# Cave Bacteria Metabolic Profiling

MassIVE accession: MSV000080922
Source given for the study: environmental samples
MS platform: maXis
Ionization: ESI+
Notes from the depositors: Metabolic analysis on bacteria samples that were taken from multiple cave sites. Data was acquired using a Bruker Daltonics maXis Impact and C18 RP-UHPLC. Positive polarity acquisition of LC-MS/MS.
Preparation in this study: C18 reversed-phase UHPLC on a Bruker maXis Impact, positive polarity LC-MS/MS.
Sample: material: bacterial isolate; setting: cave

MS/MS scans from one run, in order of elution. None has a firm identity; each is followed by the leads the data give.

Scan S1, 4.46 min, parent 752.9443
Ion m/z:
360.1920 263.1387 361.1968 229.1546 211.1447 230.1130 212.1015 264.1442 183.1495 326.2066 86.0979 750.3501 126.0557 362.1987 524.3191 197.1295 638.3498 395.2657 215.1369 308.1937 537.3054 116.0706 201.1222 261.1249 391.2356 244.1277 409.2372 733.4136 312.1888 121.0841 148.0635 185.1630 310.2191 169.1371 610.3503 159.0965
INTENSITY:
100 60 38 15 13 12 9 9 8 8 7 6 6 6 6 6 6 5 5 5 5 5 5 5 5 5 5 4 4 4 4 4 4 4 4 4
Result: Low-mass fragments fit 116.0706 C5H10NO2+, 86.0979 C5H12N+.

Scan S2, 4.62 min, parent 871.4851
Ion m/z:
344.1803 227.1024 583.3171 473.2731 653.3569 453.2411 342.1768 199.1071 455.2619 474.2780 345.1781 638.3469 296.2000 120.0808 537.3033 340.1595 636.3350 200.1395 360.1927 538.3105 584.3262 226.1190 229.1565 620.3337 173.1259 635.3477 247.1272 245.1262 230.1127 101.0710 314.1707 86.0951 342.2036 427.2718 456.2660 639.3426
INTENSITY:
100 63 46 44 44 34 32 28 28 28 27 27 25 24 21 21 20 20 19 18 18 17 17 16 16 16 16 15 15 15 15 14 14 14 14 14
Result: Low-mass fragments fit 101.0710 C4H9N2O+, 86.0951 C5H12N+.

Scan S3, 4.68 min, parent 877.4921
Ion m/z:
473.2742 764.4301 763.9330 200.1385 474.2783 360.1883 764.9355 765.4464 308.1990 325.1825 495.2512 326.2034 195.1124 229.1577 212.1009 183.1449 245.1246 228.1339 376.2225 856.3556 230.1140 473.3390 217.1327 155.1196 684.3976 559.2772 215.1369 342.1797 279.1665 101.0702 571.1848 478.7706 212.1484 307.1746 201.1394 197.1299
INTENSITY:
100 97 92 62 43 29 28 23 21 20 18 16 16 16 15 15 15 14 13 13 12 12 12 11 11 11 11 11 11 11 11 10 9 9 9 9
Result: Low-mass fragments fit 155.1196 C8H15N2O+, 101.0702 C4H9N2O+.

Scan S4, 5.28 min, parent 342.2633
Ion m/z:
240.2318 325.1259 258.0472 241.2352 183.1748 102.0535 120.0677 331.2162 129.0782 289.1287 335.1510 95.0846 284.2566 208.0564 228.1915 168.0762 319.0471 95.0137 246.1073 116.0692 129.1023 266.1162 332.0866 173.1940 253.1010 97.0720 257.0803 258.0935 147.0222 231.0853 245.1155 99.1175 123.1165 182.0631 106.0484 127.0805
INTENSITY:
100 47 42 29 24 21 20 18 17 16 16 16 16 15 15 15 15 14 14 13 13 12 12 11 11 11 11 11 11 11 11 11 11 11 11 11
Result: Tentative composition C19H36NO4+. Much of the strong signal is not assigned to this ion.

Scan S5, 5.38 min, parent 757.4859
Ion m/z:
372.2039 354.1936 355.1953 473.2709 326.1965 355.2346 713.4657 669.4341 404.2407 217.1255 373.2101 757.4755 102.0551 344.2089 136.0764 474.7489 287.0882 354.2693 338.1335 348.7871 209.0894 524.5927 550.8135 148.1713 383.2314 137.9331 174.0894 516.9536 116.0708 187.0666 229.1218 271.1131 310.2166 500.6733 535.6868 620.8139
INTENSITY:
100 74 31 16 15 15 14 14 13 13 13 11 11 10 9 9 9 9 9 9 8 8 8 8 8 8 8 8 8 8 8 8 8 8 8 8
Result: Low-mass fragments fit 116.0708 C5H10NO2+, 102.0551 C4H8NO2+.
